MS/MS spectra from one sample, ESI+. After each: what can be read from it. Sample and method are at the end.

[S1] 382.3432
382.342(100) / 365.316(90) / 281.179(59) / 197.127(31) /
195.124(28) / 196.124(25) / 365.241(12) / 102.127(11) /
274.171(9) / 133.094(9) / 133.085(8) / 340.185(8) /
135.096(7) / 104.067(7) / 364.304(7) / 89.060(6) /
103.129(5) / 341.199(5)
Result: Neutral losses: NH3 to 365.316. Fragments with one fitting formula: 102.127 C6H16N+, 89.060 C4H9O2+. Formula: undetermined. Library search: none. Observed at 1.8 min.

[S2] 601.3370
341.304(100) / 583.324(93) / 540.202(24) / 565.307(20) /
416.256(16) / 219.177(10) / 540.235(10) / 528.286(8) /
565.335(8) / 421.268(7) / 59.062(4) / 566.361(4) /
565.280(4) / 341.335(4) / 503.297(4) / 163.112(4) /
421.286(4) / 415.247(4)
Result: Neutral losses: H2O to 583.324. Formula candidates: C36H43F2N4O2+ 0.10. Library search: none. Observed at 1.9 min.

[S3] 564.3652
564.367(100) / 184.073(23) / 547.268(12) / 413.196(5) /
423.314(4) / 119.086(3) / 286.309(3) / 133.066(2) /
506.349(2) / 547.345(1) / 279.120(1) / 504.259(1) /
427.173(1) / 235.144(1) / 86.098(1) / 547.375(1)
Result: A weak lead: PC 20:1, C28H54NO8P, [M+H]+. Observed at 1.9 min.
Peaks: 119.086: C9H11+; 184.073: C5H15NO4P+; 286.309: C18H40NO+; 564.367: precursor

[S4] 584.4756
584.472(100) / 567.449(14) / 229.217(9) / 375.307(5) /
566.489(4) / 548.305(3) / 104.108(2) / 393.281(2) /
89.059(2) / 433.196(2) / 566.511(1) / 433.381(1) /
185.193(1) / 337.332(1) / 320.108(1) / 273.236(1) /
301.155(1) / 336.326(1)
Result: Neutral losses: NH3 to 567.449. Fragments with one fitting formula: 104.108 C5H14NO+, 89.059 C4H9O2+. Formula: undetermined. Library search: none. Observed at 2.0 min.

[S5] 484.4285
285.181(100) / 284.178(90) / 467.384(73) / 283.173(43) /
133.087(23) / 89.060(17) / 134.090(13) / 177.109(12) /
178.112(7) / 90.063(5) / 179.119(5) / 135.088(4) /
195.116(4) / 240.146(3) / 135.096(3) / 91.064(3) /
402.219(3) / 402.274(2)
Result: Fragments with one fitting formula: 133.087 C6H13O3+, 89.060 C4H9O2+. Formula: undetermined. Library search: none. Observed at 2.1 min.

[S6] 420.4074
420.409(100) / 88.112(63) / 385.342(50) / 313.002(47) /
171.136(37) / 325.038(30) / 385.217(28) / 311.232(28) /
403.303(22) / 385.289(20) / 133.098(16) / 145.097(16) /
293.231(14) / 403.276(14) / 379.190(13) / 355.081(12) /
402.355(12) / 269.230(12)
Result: Fragments with one fitting formula: 145.097 C6H13N2O2+, 88.112 C5H14N+. Formula: undetermined. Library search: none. Observed at 2.3 min.

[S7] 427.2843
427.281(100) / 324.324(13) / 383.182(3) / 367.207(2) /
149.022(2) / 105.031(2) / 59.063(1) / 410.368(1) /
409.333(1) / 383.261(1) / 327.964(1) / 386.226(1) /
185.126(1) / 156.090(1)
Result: Best ion formula, uncertain: C25H40NaO4+. Another ion of the same compound would help confirm this. Observed at 2.3 min.

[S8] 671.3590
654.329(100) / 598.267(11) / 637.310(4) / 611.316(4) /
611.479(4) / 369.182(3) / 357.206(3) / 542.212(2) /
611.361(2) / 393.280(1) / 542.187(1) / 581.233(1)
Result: Best ion formula, uncertain: C33H57N2O8P2+. Another ion of the same compound would help confirm this. Observed at 2.5 min.
Peaks: 598.267: C29H46NO8P2+ (loss of C4H11N); 654.329: C33H54NO8P2+ (loss of NH3)

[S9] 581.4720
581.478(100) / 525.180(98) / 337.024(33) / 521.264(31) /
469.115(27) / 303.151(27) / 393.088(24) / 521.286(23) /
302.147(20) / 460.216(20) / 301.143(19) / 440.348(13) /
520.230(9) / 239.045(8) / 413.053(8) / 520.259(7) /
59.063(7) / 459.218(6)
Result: Best ion formula, uncertain: C30H65N2O8+. Another ion of the same compound would help confirm this. Observed at 2.5 min.

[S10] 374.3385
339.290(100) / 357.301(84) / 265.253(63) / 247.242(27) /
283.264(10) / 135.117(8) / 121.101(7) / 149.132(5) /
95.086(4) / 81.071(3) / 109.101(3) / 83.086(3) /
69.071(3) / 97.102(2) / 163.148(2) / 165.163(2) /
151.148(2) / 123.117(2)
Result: Fragments with one fitting formula: 135.117 C10H15+, 121.101 C9H13+. Formula: undetermined. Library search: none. Observed at 2.8 min.

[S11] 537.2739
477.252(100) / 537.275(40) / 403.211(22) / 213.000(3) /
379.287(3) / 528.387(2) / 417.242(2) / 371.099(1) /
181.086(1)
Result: Neutral losses: C2H4O2 to 477.252. Formula candidates: C25H45O10S+ 0.88; C26H41N4O6S+ 0.08. If right, neutral C25H44O10S, [M+H]+. Assuming C25H45O10S+: fragments: 477.252 C23H41O8S+, 403.211 C23H31O6+. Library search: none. Observed at 2.9 min.

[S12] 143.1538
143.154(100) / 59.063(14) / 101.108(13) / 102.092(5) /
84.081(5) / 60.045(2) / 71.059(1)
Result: Likely formula C8H18N2 ([M+H]+, ion C8H19N2+). Observed at 2.9 min.

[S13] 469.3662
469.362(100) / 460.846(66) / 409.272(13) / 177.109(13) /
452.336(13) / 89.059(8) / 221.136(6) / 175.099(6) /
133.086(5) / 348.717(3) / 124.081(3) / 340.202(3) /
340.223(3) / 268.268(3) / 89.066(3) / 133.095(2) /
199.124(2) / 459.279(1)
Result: Fragments with one fitting formula: 133.086 C6H13O3+, 89.059 C4H9O2+. Formula: undetermined. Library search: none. Observed at 2.9 min.

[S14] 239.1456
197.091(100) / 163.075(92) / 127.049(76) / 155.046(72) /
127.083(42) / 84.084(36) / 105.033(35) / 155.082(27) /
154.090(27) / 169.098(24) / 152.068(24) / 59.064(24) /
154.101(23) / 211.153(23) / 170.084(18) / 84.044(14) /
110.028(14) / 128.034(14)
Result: Fragments with one fitting formula: 84.044 C4H6NO+. Formula: undetermined. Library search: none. Observed at 3.0 min.

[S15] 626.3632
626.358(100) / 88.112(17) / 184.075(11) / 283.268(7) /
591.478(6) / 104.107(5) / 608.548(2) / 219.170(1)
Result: Fragments with one fitting formula: 104.107 C5H14NO+, 88.112 C5H14N+. Formula: undetermined. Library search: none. Observed at 3.0 min.

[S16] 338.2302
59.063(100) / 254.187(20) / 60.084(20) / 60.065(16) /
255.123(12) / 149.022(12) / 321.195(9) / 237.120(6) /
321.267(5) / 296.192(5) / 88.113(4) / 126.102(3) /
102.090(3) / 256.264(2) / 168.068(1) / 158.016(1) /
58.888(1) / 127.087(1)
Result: Best ion formula, uncertain: C17H33NNaO4+. Another ion of the same compound would help confirm this. Observed at 3.0 min.

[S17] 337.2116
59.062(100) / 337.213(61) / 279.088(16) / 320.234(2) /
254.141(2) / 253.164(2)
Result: Best ion formula, uncertain: C18H29N2O4+. Another ion of the same compound would help confirm this. Some main peaks are unassigned, so the spectrum may be mixed. Observed at 3.2 min.

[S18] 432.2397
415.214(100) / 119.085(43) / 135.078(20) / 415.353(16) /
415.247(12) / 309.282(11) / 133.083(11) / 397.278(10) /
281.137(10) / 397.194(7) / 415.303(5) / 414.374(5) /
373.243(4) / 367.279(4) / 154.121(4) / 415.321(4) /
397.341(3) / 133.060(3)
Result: Neutral losses: NH3 to 415.214. Fragments with one fitting formula: 119.085 C9H11+. Formula: undetermined. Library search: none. Observed at 3.2 min.

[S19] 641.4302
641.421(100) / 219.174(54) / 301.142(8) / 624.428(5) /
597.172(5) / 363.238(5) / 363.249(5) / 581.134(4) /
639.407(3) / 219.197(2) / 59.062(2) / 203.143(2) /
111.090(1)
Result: Formula candidates: C34H62N2O7P+ 0.10. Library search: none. Observed at 3.5 min.

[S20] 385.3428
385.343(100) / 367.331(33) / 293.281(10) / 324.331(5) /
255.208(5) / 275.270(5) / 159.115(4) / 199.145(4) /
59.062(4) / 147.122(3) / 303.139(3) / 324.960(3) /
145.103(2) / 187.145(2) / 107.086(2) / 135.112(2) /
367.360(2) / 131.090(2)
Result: Best ion formula, uncertain: C22H45N2O3+. Observed at 3.9 min.
Peaks: 107.086: C8H11+; 135.112: C5H15N2O2+; 187.145: C9H19N2O2+ (loss of C13H26O); 255.208: C14H27N2O2+ (loss of C8H18O); 275.270: C15H35N2O2+ (loss of C7H10O); 367.331: C22H43N2O2+ (loss of H2O); 385.343: precursor

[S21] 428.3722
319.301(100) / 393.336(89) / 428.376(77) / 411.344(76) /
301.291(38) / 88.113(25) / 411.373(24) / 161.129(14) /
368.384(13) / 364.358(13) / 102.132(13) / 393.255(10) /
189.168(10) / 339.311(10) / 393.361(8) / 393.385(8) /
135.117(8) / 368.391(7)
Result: A weak lead: MG 22:2, C25H46O4, [M+NH4]+. Observed at 4.0 min.
Peaks: 135.117: C10H15+; 301.291: C22H37+ (loss of C3H13NO4); 319.301: C22H39O+ (loss of C3H11NO3); 364.358: C24H46NO+ (loss of CH2O2 + H2O); 393.336: C25H45O3+ (loss of H2O + NH3); 428.376: precursor

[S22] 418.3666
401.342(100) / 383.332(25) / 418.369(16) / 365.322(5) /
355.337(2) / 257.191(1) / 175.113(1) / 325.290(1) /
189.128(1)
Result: [M+NH4]+ of C27H44O2; best candidate, uncertain: 7-Oxocholesterol, CC(C)CCCC(C)C1CCC2C3C(=O)C=C4CC(O)CCC4(C)C3CCC12C. Class: Steroids and steroid derivatives. Observed at 4.2 min.
Peaks: 365.322: C27H41+ (loss of 2 H2O + NH3); 383.332: C27H43O+ (loss of H2O + NH3); 401.342: C27H45O2+ (loss of NH3); 418.369: precursor
Candidates for C27H44O2 [M+NH4]+, with the chance of each: 53% 7-Oxocholesterol, CC(C)CCCC(C)C1CCC2C3C(=O)C=C4CC(O)CCC4(C)C3CCC12C; 11% CC(C)CCCC(C)C1CCC2C3CC(O)C4=CC(=O)CCC4(C)C3CCC12C; 6% CC(C)CCCC(C)C1CCC2C3CCC45OC4C(=O)CCC5(C)C3CCC12C; 3% CC(C)CCCC(C)C1CCC2C3CC(O)=C4CC5OC5CC4(C)C3CCC12C; 27% not listed

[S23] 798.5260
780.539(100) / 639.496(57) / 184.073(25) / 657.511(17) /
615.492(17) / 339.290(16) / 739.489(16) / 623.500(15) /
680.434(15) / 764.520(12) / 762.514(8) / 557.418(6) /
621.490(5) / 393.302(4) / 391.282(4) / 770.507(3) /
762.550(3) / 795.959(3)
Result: Best ion formula, uncertain: C43H77NO10P+. Observed at 4.8 min.
Peaks: 184.073: C5H15NO4P+; 339.290: C21H39O3+; 657.511: C41H69O6+ (loss of C2H8NO4P); 739.489: C41H72O9P+ (loss of C2H5NO)

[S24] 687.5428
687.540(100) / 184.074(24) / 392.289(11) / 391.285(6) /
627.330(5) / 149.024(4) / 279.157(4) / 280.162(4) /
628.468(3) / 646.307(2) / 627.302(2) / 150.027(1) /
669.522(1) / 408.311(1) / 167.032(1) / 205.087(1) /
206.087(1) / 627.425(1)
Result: Likely formula C38H75N2O6P ([M+H]+, ion C38H76N2O6P+). Class: Sphingolipids. Observed at 4.9 min.
Peaks: 149.024: C8H5O3+; 184.074: C5H15NO4P+; 628.468: C35H67NO6P+ (loss of C3H9N); 687.540: precursor

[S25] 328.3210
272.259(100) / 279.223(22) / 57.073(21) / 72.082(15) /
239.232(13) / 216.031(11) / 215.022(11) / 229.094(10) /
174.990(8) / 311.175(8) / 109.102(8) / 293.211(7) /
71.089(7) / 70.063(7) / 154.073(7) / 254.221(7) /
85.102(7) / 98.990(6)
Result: Ion formula C20H42NO2+; adduct and structure open. This scan alone may not settle the call. Observed at 5.2 min.
Peaks: 85.102: C6H13+; 272.259: C16H34NO2+ (loss of C4H8)

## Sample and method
Organism: Homo sapiens
Study design: Lipidomics of HuH-7_Lok liver cell lines with stable overexpression or shRNA knockdown of NAFLD-associated genes such as PNPLA3, GCKR, PPP1R3B and TM6SF2. All cells were loaded with oleate-BSA before collection. The design compares modified lines with vector or non-targeting controls.
Medium: delipidated serum DMEM
Strain: HuH-7_Lok
Material: HuH-7_Lok liver cell line cells
Treatment: BSA-oleate
Genotype: PNPLA3 wild type overexpression
Dose: 200 µM oleate for 24 h
Dataset: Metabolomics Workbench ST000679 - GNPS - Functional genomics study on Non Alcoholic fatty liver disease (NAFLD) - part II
